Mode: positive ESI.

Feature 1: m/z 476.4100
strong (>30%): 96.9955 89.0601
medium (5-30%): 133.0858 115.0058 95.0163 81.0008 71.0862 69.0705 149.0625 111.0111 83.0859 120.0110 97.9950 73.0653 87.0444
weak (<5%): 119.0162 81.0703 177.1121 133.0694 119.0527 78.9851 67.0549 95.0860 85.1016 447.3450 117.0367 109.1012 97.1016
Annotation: By mass alone: 89.0601 C4H9O2+, 87.0444 C4H7O2+, 83.0859 C6H11+, 73.0653 C4H9O+, 71.0862 C5H11+, 69.0705 C5H9+. Eluted at 19.5 min.

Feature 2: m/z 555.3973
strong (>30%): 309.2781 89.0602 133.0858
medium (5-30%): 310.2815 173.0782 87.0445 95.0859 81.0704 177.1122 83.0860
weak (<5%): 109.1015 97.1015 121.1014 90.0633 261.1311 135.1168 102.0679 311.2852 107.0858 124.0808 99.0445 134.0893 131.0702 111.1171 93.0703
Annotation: By mass alone: 95.0859 C7H11+, 89.0602 C4H9O2+, 87.0445 C4H7O2+, 83.0860 C6H11+, 81.0704 C6H9+. Eluted at 19.5 min.

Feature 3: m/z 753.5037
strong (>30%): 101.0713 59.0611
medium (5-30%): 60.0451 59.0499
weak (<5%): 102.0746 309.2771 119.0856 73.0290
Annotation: By mass alone: 101.0713 C4H9N2O+, 60.0451 C2H6NO+, 59.0611 C2H7N2+, 59.0499 C3H7O+. Formula candidates: C44H69N2O8+ (89% of fragment height). Eluted at 19.5 min.

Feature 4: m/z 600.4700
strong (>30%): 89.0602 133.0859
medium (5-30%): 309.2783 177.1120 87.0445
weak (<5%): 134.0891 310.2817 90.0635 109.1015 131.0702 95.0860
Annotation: [M+NH4]+ of C30H62O10; probably Polidocanol, CCCCCCCCCCCCOCCOCCOCCOCCOCCOCCOCCOCCOCCO or a near isomer. Eluted at 19.6 min.
Peak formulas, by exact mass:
87.0445 C4H7O2+
89.0602 C4H9O2+
133.0859 C6H13O3+
177.1120 C8H17O4+
Possible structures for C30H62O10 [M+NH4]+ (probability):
0.86 Polidocanol, CCCCCCCCCCCCOCCOCCOCCOCCOCCOCCOCCOCCOCCO
0.14 something else

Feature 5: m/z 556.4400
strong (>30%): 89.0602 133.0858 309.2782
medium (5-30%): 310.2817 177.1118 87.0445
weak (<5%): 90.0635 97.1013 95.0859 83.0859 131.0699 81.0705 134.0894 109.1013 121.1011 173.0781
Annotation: [M+NH4]+ of C28H58O9; probably Octaethylene glycol monododecyl ether, CCCCCCCCCCCCOCCOCCOCCOCCOCCOCCOCCOCCO or a near isomer. Likely class: Organooxygen compounds. Eluted at 19.6 min.
Peak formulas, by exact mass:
87.0445 C4H7O2+
89.0602 C4H9O2+
133.0858 C6H13O3+
177.1118 C8H17O4+
Possible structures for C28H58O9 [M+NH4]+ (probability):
0.73 Octaethylene glycol monododecyl ether, CCCCCCCCCCCCOCCOCCOCCOCCOCCOCCOCCOCCO
0.27 something else

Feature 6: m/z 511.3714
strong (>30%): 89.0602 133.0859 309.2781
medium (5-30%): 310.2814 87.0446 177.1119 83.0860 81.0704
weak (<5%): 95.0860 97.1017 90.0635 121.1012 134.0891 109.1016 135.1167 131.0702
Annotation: By mass alone: 89.0602 C4H9O2+, 87.0446 C4H7O2+, 83.0860 C6H11+, 81.0704 C6H9+. Eluted at 19.6 min.

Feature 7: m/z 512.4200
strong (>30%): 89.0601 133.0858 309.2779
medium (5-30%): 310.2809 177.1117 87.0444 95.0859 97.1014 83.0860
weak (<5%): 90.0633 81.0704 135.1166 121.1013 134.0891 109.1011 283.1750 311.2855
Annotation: By mass alone: 97.1014 C7H13+, 95.0859 C7H11+, 89.0601 C4H9O2+, 87.0444 C4H7O2+, 83.0860 C6H11+. Eluted at 19.6 min.

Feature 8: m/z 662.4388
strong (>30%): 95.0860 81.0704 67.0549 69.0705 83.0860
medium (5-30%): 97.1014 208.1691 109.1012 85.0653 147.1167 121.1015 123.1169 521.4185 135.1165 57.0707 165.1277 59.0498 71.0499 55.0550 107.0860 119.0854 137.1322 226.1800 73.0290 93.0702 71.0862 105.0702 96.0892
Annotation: Ion formula probably C34H65NO9P+. Eluted at 19.7 min.
Peak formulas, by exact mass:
55.0550 C4H7+
57.0707 C4H9+
59.0498 C3H7O+
67.0549 C5H7+
69.0705 C5H9+
71.0499 C4H7O+
71.0862 C5H11+
73.0290 C3H5O2+
81.0704 C6H9+
83.0860 C6H11+
85.0653 C5H9O+
93.0702 C7H9+
95.0860 C7H11+
97.1014 C7H13+
105.0702 C8H9+
107.0860 C8H11+
109.1012 C8H13+
119.0854 C9H11+
121.1015 C9H13+
123.1169 C9H15+
135.1165 C10H15+
137.1322 C10H17+
147.1167 C11H15+
165.1277 C11H17O+
226.1800 C13H24NO2+

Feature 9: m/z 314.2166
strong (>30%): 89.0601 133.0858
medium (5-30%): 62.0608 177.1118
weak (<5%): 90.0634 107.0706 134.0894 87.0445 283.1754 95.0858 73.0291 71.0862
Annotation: Ion C13H32NO7+, likely [M+NH4]+ of C13H28O7; structure open. Eluted at 19.7 min.
Peak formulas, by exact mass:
89.0601 C4H9O2+
107.0706 C4H11O3+
133.0858 C6H13O3+ loss of C7H19NO4
Possible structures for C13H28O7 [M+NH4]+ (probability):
0.23 hexaethylene glycol monomethyl ether, COCCOCCOCCOCCOCCOCCO
0.77 something else

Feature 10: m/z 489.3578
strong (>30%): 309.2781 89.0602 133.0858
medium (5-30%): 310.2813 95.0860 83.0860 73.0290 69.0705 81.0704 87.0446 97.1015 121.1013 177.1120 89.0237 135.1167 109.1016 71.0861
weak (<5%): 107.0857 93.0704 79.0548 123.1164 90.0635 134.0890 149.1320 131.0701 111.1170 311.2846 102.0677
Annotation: By mass alone: 121.1013 C9H13+, 109.1016 C8H13+, 97.1015 C7H13+, 95.0860 C7H11+, 89.0602 C4H9O2+, 89.0237 C3H5O3+, 87.0446 C4H7O2+, 83.0860 C6H11+, 81.0704 C6H9+, 73.0290 C3H5O2+, 71.0861 C5H11+, 69.0705 C5H9+. Eluted at 19.7 min.

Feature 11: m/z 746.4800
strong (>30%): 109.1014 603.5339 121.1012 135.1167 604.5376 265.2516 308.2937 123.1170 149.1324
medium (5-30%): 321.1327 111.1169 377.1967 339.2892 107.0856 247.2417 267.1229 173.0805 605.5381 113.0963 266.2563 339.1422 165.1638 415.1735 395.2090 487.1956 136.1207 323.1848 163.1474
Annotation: By mass alone: 123.1170 C9H15+, 121.1012 C9H13+, 113.0963 C7H13O+, 111.1169 C8H15+, 109.1014 C8H13+, 107.0856 C8H11+. Eluted at 19.7 min.

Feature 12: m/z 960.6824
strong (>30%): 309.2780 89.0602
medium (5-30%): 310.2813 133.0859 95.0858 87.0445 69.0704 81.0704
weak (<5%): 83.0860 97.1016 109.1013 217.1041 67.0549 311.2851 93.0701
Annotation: By mass alone: 95.0858 C7H11+, 89.0602 C4H9O2+, 87.0445 C4H7O2+, 81.0704 C6H9+, 69.0704 C5H9+. Eluted at 19.7 min.

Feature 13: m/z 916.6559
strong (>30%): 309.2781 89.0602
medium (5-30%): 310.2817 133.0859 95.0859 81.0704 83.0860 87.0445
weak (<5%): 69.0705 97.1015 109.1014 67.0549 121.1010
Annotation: Ion formula probably C46H94NO16+. Eluted at 19.7 min.

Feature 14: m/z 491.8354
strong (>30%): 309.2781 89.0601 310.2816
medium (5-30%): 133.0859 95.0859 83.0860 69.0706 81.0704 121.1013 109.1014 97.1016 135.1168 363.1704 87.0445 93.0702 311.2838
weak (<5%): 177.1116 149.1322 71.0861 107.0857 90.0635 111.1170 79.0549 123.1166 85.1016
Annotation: By mass alone: 135.1168 C10H15+, 133.0859 C6H13O3+, 121.1013 C9H13+, 109.1014 C8H13+, 97.1016 C7H13+, 95.0859 C7H11+, 93.0702 C7H9+, 89.0601 C4H9O2+, 87.0445 C4H7O2+, 83.0860 C6H11+, 81.0704 C6H9+, 69.0706 C5H9+. Eluted at 19.7 min.

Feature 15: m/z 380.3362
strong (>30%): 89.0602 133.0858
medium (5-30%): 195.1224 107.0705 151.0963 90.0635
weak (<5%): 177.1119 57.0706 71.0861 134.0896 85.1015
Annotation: Tentatively 3,6,9,12-Tetraoxatetracosan-1-ol, CCCCCCCCCCCCOCCOCCOCCOCCO or a related isomer (C20H42O5, [M+NH4]+). Eluted at 19.7 min.
Peak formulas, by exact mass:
57.0706 C4H9+
107.0705 C4H11O3+
151.0963 C6H15O4+
Possible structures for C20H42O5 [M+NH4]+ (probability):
0.69 3,6,9,12-Tetraoxatetracosan-1-ol, CCCCCCCCCCCCOCCOCCOCCOCCO
0.09 2-[2-[2-(2-dodecan-2-yloxyethoxy)ethoxy]ethoxy]ethanol, CCCCCCCCCCC(C)OCCOCCOCCOCCO
0.06 2-[2-[2-(2-dodecan-3-yloxyethoxy)ethoxy]ethoxy]ethanol, CCCCCCCCCC(CC)OCCOCCOCCOCCO
0.16 something else

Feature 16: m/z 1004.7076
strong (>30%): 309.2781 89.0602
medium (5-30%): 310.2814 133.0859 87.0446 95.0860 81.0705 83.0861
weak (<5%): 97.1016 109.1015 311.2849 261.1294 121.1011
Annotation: By mass alone: 95.0860 C7H11+, 89.0602 C4H9O2+, 87.0446 C4H7O2+, 83.0861 C6H11+, 81.0705 C6H9+. Eluted at 19.7 min.

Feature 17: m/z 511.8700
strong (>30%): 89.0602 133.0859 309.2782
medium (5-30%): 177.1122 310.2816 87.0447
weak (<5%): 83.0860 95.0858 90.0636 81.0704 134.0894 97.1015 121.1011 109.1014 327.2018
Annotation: By mass alone: 133.0859 C6H13O3+, 89.0602 C4H9O2+, 87.0447 C4H7O2+. Eluted at 19.9 min.

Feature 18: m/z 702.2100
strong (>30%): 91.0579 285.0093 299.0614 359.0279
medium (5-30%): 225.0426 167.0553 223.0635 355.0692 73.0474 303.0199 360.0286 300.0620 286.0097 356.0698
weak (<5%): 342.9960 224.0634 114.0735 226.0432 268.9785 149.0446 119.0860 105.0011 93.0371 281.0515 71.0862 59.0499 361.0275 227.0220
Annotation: Likely siloxane background ion. Eluted at 19.9 min.

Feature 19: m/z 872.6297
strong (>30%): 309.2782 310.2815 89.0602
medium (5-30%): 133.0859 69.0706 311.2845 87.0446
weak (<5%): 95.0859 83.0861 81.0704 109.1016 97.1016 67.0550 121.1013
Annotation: Ion C44H90NO15+, likely [M+NH4]+ of C44H86O15; structure open. Eluted at 19.9 min.

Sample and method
Species: Theonella swinhoei
Acquired on: Q Exactive
Preparation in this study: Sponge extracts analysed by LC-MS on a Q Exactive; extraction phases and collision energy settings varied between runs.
Project: Theonella swinhoei (white chemotype)
Repository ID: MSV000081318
